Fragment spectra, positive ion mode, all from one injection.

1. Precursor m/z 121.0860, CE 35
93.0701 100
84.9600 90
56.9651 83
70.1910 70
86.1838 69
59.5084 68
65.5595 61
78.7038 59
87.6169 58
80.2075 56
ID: Best ion formula, uncertain: C5H13O3+. This scan alone may not settle the call. Some main peaks are unassigned, so the spectrum may be mixed. The spectrum may be mixed. Eluted at 7.0 min.

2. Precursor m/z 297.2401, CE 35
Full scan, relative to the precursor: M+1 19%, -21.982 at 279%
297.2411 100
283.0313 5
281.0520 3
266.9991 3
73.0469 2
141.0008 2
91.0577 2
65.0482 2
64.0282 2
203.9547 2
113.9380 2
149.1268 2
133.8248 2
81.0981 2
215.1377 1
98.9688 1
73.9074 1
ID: Likely siloxane background ion. This scan alone may not settle the call. Confidence 0.93. Eluted at 7.0 min.

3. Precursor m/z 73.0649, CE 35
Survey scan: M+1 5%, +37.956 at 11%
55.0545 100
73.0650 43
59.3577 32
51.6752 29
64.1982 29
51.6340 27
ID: Composition C4H9O+; not identified further. This scan alone may not settle the call. Eluted at 6.9 min.

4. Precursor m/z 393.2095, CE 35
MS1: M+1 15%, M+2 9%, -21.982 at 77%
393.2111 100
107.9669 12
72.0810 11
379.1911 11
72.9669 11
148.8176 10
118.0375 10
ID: Best ion formula, uncertain: C16H34NaO9+. Another ion of the same compound would help confirm this. Eluted at 7.0 min.

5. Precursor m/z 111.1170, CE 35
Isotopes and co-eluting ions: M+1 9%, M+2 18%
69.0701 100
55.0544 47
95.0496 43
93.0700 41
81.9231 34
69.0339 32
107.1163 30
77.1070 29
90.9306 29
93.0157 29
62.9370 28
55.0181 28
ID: Composition C8H15+; not identified further. Some main peaks are unassigned, so the spectrum may be mixed. Eluted at 7.0 min.

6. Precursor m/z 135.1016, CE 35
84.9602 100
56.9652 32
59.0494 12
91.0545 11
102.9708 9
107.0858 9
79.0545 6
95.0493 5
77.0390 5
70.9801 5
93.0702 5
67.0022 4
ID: Best ion formula, uncertain: C6H15O3+. Some main peaks are unassigned, so the spectrum may be mixed. The spectrum may be mixed. Eluted at 7.0 min.

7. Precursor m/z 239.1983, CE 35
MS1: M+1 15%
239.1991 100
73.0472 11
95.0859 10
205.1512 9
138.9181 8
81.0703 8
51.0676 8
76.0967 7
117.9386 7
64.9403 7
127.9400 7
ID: Likely siloxane background ion. This scan alone may not settle the call. Confidence 0.93. Eluted at 7.0 min.

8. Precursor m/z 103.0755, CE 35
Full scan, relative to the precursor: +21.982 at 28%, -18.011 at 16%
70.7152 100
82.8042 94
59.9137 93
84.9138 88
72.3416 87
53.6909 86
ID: Best ion formula, uncertain: C5H11O2+. This scan alone may not settle the call. Some main peaks are unassigned, so the spectrum may be mixed. Eluted at 7.0 min.

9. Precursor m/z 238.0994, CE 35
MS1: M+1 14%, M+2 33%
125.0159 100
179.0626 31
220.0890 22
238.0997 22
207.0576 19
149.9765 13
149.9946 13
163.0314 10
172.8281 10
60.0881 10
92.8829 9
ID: Likely Ketamine, CNC1(c2ccccc2Cl)CCCCC1=O (C13H16ClNO, [M+H]+). Class: Benzene and substituted derivatives. Confidence 0.87. Eluted at 7.0 min.
Candidates for C13H16ClNO [M+H]+, with the chance of each: 0.87 Ketamine, CNC1(c2ccccc2Cl)CCCCC1=O; 0.13 not listed
Peaks: 238.0997 C13H17ClNO+ precursor; 220.0890 C13H15ClN+ loss of H2O; 207.0576 C12H12ClO+ loss of CH5N; 179.0626 C11H12Cl+ loss of C2H5NO; 163.0314 C10H8Cl+ loss of C3H9NO; 125.0159 C7H6Cl+ chlorobenzyl

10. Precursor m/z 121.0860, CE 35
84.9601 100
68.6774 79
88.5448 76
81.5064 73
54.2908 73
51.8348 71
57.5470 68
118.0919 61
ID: Best ion formula, uncertain: C5H13O3+. This scan alone may not settle the call. Some main peaks are unassigned, so the spectrum may be mixed. The spectrum may be mixed. Eluted at 7.1 min.

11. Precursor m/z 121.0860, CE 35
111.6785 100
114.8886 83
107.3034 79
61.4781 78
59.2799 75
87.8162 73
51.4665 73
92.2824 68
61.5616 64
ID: Best ion formula, uncertain: C5H13O3+. This scan alone may not settle the call. Some main peaks are unassigned, so the spectrum may be mixed. The spectrum may be mixed. Eluted at 6.9 min.

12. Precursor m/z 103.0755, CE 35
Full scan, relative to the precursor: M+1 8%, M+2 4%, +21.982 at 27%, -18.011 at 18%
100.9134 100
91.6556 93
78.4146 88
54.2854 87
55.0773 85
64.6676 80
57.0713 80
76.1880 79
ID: Ion C5H11O2+, likely [M+H]+ of C5H10O2; structure open. Some main peaks are unassigned, so the spectrum may be mixed. Eluted at 6.9 min.

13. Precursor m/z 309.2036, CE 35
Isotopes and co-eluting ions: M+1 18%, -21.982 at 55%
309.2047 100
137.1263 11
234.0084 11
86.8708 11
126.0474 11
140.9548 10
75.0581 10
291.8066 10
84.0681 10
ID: Composition C16H30NaO4+; not identified further. Another ion of the same compound would help confirm this. Eluted at 7.1 min.

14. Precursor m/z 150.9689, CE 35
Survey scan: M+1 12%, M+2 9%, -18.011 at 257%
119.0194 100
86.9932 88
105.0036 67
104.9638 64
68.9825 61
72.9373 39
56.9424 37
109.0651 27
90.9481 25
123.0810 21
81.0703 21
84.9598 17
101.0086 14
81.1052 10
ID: Likely iron adduct ion: FeC2H7O4+. Confidence 0.97. Eluted at 6.9 min.

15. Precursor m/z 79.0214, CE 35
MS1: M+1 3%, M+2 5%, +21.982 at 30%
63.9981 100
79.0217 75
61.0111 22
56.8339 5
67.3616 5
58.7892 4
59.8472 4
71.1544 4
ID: Best structure, with high confidence: Dimethyl sulfoxide, C[S+](C)[O-] (C2H6OS, [M+H]+). Confidence 0.90. Eluted at 7.0 min.
Candidates for C2H6OS [M+H]+, with the chance of each: 0.90 Dimethyl sulfoxide, C[S+](C)[O-]; 0.10 not listed
Peaks: 79.0217 C2H7OS+ precursor; 61.0111 C2H5S+ loss of H2O

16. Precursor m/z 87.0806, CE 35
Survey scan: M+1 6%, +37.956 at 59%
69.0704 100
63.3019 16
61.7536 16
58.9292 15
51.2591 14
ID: Composition C5H11O+; not identified further. This scan alone may not settle the call. Confidence 0.98. Eluted at 6.9 min.
Candidates for C5H10O [M+H]+, with the chance of each: 0.13 Cyclopentanol, OC1CCCC1; 0.06 2-methyl-3-buten-2-ol, C=CC(C)(C)O; 0.03 2-Methyltetrahydrofuran, CC1CCCO1; 0.78 not listed
Peaks: 69.0704 C5H9+ loss of H2O

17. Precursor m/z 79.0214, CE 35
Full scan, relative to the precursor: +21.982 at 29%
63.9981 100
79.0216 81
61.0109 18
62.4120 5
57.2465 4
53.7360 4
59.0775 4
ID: Ion C2H7OS+, likely [M+H]+ of C2H6OS; structure open. Confidence 0.77. Eluted at 6.9 min.
Candidates for C2H6OS [M+H]+, with the chance of each: 0.32 Dimethyl sulfoxide, C[S+](C)[O-]; 0.09 2-Mercaptoethanol, OCCS; 0.04 1-sulfanylethanol, CC(O)S; 0.55 not listed
Peaks: 79.0216 C2H7OS+ precursor; 61.0109 C2H5S+ loss of H2O

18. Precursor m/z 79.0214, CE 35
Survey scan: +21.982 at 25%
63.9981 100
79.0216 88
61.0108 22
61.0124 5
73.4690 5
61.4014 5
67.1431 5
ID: Ion C2H7OS+, likely [M+H]+ of C2H6OS; structure open. Confidence 0.77. Eluted at 6.9 min.
Candidates for C2H6OS [M+H]+, with the chance of each: 0.44 Dimethyl sulfoxide, C[S+](C)[O-]; 0.15 2-Mercaptoethanol, OCCS; 0.07 1-sulfanylethanol, CC(O)S; 0.34 not listed
Peaks: 79.0216 C2H7OS+ precursor; 61.0108 C2H5S+ loss of H2O

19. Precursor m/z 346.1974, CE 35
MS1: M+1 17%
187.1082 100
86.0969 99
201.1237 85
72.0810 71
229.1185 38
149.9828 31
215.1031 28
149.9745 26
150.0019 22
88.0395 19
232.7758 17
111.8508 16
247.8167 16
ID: [M+H]+ of C15H27N3O6; a weak lead is Asp-Leu-Val, CC(C)CC(NC(=O)C(N)CC(=O)O)C(=O)NC(C(=O)O)C(C)C or something close to it. Confidence 0.52. Eluted at 7.0 min.
Candidates for C15H27N3O6 [M+H]+, with the chance of each: 0.08 Asp-Leu-Val, CC(C)CC(NC(=O)C(N)CC(=O)O)C(=O)NC(C(=O)O)C(C)C; 0.07 Asp-Ile-Val, CCC(C)C(NC(=O)C(N)CC(=O)O)C(=O)NC(C(=O)O)C(C)C; 0.85 not listed
Peaks: 229.1185 C10H17N2O4+; 215.1031 C9H15N2O4+; 201.1237 C9H17N2O3+; 187.1082 C8H15N2O3+; 88.0395 C3H6NO2+; 86.0969 C5H12N+; 72.0810 C4H10N+

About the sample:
Organism or sample type: Vibrio cholerae
Acquired on: Thermo Fusion Orbitrap
Method: rp pos
Strain: N16961 background
Material: bacterial cells
This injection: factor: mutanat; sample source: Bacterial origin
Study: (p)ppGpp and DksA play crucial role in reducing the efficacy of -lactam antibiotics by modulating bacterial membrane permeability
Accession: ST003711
